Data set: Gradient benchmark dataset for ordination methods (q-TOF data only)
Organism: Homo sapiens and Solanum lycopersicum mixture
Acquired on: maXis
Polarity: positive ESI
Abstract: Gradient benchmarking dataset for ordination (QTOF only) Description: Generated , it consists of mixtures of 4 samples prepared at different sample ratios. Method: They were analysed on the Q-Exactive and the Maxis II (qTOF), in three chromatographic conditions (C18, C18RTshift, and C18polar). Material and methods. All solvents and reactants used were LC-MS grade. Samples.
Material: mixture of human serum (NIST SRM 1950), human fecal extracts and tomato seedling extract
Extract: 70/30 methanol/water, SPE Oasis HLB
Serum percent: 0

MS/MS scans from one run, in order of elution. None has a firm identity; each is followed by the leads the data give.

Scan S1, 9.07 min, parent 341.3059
79.054	0.131 [C6H7+]
91.054	0.377 [C7H7+]
93.070	0.503 [C7H9+]
95.085	1.000 [C7H11+]
96.090	0.233
97.102	0.114
105.070	0.650 [C8H9+]
107.086	0.593 [C8H11+]
109.101	0.751 [C8H13+]
119.086	0.409 [C9H11+]
121.101	0.872 [C9H13+]
122.105	0.176
123.118	0.225 [C9H15+]
133.101	0.771 [C10H13+]
135.116	0.659 [C10H15+]
136.120	0.135
147.117	0.483 [C11H15+]
149.133	0.288 [C11H17+]
161.134	0.258
163.148	0.113 [C12H19+]
175.149	0.221 [C13H19+]
189.165	0.119
203.180	0.160
205.196	0.129
219.125	0.131
321.212	0.158
337.203	0.823
338.213	0.270
Result: Ion C21H41O3+, likely [M+H]+ of C21H40O3; structure open.

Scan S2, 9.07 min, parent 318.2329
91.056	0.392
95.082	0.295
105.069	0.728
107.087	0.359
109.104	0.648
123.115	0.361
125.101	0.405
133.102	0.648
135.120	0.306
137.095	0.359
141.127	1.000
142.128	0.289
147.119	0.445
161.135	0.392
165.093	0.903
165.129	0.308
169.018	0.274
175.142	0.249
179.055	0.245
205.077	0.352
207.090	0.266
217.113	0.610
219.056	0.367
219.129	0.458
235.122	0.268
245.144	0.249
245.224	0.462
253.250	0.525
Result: No confident match or formula.

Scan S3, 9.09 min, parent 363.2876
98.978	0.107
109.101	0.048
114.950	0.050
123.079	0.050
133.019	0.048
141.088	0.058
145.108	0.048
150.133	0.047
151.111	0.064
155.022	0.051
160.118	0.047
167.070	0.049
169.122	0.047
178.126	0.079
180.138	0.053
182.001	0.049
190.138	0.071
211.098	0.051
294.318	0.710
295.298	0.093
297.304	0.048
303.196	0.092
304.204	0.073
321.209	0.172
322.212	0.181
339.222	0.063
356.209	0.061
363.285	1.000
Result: The ion is C21H40NaO3+. Another ion of the same compound would help confirm this. Much of the strong signal is not assigned to this ion.

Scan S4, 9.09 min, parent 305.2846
81.070	0.318 [C6H9+]
91.054	0.578 [C7H7+]
93.070	0.476 [C7H9+]
94.071	0.140
95.085	0.592 [C7H11+]
97.102	0.126
105.069	1.000
107.086	0.771 [C8H11+]
109.102	0.818 [C8H13+]
119.086	0.781 [C9H11+]
121.101	0.679 [C9H13+]
123.116	0.179 [C9H15+]
133.100	0.657
134.106	0.180
135.117	0.696 [C10H15+]
137.100	0.148
137.133	0.205 [C10H17+]
147.115	0.740
149.133	0.332 [C11H17+]
151.146	0.137
161.132	0.272 [C12H17+]
163.147	0.146
175.146	0.218
177.163	0.201
189.163	0.129
205.196	0.158 [C15H25+]
287.272	0.333 [C21H35+ loss of H2O]
305.283	0.355 [C21H37O+ precursor]
Result: The ion is C21H37O+.

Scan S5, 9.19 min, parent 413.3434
109.103	0.035
135.083	0.029
137.057	0.040
149.096	0.062 [C10H13O+]
151.074	0.188
152.084	0.029
159.080	0.036
159.118	0.029
161.099	0.030
162.068	0.035
165.092	0.041 [C10H13O2+]
177.091	1.000 [C11H13O2+]
178.094	0.081
179.099	0.034
187.077	0.051
188.084	0.038
189.093	0.134
190.094	0.060
191.107	0.360 [C12H15O2+]
192.107	0.059
203.105	0.186
205.123	0.059 [C13H17O2+]
217.123	0.033
231.138	0.098 [C15H19O2+]
309.080	0.031
355.219	0.078
373.222	0.039
398.322	0.040
Result: Best ion formula, uncertain: C28H45O2+. Another ion of the same compound would help confirm this.

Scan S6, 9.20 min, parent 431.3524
95.085	0.029
119.086	0.021
123.116	0.032
131.086	0.021
135.081	0.041 [C9H11O+]
135.114	0.035
149.134	0.023
151.037	0.034
151.076	1.000 [C9H11O2+]
152.079	0.069
159.118	0.038
161.098	0.025
161.131	0.038
165.091	0.059 [C10H13O2+]
177.091	0.275 [C11H13O2+]
187.115	0.021
189.091	0.056 [C12H13O2+]
191.108	0.094 [C12H15O2+]
192.107	0.025
203.106	0.202 [C13H15O2+]
204.111	0.024
217.121	0.029
231.134	0.027
357.280	0.034
429.334	0.023
Result: Best ion formula, uncertain: C28H47O3+.

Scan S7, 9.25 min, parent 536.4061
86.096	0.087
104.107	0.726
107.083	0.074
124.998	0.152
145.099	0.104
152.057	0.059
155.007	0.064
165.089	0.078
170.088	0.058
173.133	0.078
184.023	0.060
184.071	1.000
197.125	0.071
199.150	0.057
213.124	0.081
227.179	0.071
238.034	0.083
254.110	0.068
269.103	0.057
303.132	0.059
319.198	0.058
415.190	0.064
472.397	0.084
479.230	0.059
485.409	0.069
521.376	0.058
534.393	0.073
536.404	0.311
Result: The ion is C28H59NO6P+. This scan alone may not settle the call. Much of the strong signal is not assigned to this ion.

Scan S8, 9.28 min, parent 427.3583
109.101	0.021
137.096	0.057 [C9H13O+]
137.133	0.022
163.075	0.040
165.091	1.000 [C10H13O2+]
166.096	0.120
177.091	0.032
179.106	0.023
191.107	0.028
205.122	0.106 [C13H17O2+]
Result: Ion C29H47O2+, likely [M+H]+ of C29H46O2; structure open. Class: Prenol lipids.
Chance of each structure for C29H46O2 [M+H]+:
  CC(C)=CCCC(C)=CCCC(C)CCCC1(C)CCc2c(C)c(O)c(C)c(C)c2O1 30%
  CC(C)=CCCC(C)=CCCC(C)=CCCC(C)CCc1c(C)c(O)c(C)c(C)c1O 8%
  none of these 62%

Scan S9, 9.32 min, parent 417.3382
81.072	0.021
109.064	0.021
119.085	0.028
131.084	0.022
137.060	1.000 [C8H9O2+]
138.059	0.048
151.075	0.031
152.156	0.021
159.120	0.022
163.077	0.030
165.090	0.077
177.062	0.024
177.091	0.188 [C11H13O2+]
178.093	0.020
178.966	0.023
181.015	0.021
189.092	0.033
189.134	0.022
191.105	0.121
205.120	0.031
222.128	0.023
245.196	0.021
321.215	0.028
333.168	0.023
355.204	0.053
356.206	0.029
372.235	0.021
415.306	0.029
Result: Ion C27H45O3+, likely [M+H]+ of C27H44O3; structure open.

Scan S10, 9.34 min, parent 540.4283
102.092	0.130 [C5H12NO+]
104.109	0.023
123.117	0.113 [C9H15+]
128.107	0.022
184.073	0.023
283.265	0.317
284.264	0.086
300.282	0.029
340.320	1.000 [C21H42NO2+]
341.325	0.187
342.333	0.028
366.334	0.081
540.426	0.123 [C31H58NO6+ precursor]
Result: Ion C31H58NO6+, likely [M+H]+ of C31H57NO6; structure open. Class: Fatty Acyls.
Chance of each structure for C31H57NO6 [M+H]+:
  CCCCCCCCCCCCCCCC(=O)OCCN1C(C)(C)CC(OC(=O)CCC(=O)O)CC1(C)C (in silico) 23%
  none of these 77%

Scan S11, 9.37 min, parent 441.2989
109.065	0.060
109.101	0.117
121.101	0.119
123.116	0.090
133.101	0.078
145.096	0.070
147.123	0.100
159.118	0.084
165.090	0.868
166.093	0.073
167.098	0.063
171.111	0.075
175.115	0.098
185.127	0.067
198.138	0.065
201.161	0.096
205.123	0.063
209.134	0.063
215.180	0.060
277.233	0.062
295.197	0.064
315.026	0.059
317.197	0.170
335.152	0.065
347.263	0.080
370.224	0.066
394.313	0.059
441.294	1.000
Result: Low-mass fragments fit 133.101 C10H13+, 121.101 C9H13+, 109.101 C8H13+, 109.065 C7H9O+.

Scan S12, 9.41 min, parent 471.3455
109.100	0.009
135.085	0.006
151.076	0.018 [C9H11O2+]
152.074	0.012
160.121	0.006
165.089	0.007 [C8H14NaO2+]
173.056	0.009
178.053	0.006
189.093	0.007
191.107	0.013 [C12H15O2+]
196.056	0.009
207.032	0.007
213.089	0.032 [C12H14NaO2+]
223.146	0.006
225.137	0.008
261.061	0.014
321.232	0.009
321.277	0.102 [C19H38NaO2+]
322.278	0.025
323.283	0.007
349.200	0.007
389.093	0.009
397.202	0.007
417.237	0.007
451.283	0.007
469.290	0.022
469.329	0.011
471.343	1.000 [C28H48NaO4+ precursor]
Result: Best ion formula, uncertain: C28H48NaO4+. This scan alone may not settle the call.

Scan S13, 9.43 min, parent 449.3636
151.075	0.135 [C9H11O2+]
152.082	0.100
163.074	0.023
163.113	0.025
164.083	0.249 [C10H12O2+•]
165.087	0.054
189.090	0.113 [C12H13O2+]
190.093	0.029
191.106	1.000 [C12H15O2+]
192.111	0.133
203.107	0.045 [C13H15O2+]
217.121	0.021
412.330	0.033
430.344	0.027
Result: Ion C28H49O4+, likely [M+H]+ of C28H48O4; structure open. Class: Prenol lipids.

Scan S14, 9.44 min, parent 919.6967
321.277	0.025
469.327	0.029
470.336	0.277 [C28H47NaO4+•]
471.344	1.000 [C28H48NaO4+]
472.347	0.302
473.351	0.048
917.687	0.022
Result: Best ion formula, uncertain: C56H96NaO8+.

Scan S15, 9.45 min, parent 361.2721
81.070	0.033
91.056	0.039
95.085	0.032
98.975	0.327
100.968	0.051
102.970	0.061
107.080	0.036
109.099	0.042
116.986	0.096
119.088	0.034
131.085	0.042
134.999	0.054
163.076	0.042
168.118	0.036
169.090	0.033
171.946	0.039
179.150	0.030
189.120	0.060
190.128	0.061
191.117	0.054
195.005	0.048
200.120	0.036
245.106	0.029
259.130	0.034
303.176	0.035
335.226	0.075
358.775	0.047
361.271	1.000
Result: Best ion formula, uncertain: C21H38NaO3+. Another ion of the same compound would help confirm this.

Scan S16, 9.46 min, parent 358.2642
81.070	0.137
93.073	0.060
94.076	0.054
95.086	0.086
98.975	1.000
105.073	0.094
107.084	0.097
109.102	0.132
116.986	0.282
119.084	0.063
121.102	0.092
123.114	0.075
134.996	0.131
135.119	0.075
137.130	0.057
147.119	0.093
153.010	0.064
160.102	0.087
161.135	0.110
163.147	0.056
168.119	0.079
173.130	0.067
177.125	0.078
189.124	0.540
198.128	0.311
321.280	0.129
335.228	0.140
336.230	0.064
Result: Low-mass fragments fit 121.102 C9H13+, 109.102 C8H13+, 95.086 C7H11+, 81.070 C6H9+.

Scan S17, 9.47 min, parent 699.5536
189.122	0.062
198.128	0.094
358.263	0.201
358.765	0.131
359.267	0.039
361.271	1.000 [C21H38NaO3+]
362.274	0.237
363.276	0.031
377.236	0.028
Result: Best ion formula, uncertain: C42H76NaO6+.

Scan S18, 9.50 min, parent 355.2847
79.054	0.252 [C6H7+]
81.071	0.382 [C6H9+]
83.089	0.161
91.055	0.323
93.069	0.359
95.086	0.946 [C7H11+]
98.976	0.397
105.073	0.199
107.087	0.411 [C8H11+]
109.101	1.000 [C8H13+]
116.982	0.252
119.083	0.338
121.099	0.271
123.118	0.289
133.101	0.635 [C10H13+]
135.116	0.222
137.132	0.165 [C10H17+]
147.117	0.432 [C11H15+]
149.097	0.279 [C10H13O+]
149.129	0.395
159.113	0.308
160.098	0.239
161.130	0.333
163.148	0.177 [C12H19+]
175.148	0.207 [C13H19+]
245.225	0.599 [C18H29+]
263.238	0.527 [C18H31O+ loss of C3H8O3]
337.281	0.161
Result: A weak lead: MG 18:2, C21H38O4, [M+H]+. This scan alone may not settle the call.

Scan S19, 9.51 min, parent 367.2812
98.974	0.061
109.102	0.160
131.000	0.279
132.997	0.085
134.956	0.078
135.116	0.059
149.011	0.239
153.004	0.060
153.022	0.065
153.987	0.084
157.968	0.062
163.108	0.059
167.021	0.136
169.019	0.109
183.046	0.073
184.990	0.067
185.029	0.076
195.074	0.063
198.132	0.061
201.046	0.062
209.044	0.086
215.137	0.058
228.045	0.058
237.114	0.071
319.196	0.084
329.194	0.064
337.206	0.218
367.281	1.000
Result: Low-mass fragments fit 163.108 C6H15N2O3+, 135.116 C10H15+, 109.102 C8H13+.
